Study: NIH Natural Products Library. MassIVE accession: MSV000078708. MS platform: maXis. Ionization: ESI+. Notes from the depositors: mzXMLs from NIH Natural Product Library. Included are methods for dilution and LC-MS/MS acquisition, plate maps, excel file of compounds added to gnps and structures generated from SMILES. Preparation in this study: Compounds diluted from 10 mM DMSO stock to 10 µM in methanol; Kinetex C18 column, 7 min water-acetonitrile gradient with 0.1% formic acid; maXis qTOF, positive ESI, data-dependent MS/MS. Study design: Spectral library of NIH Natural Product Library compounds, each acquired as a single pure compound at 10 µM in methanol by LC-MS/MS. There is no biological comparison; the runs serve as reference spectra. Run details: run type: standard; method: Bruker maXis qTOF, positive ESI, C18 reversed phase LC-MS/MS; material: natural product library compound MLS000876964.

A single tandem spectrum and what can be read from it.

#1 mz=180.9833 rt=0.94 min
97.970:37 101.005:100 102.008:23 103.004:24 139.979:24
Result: [M+H]+ of C2H4N4O2S2, probably 5-amino-1,3,4-thiadiazole-2-sulfonamide, Nc1nnc(S(N)(=O)=O)s1. Much of the strong signal is not assigned to this ion.
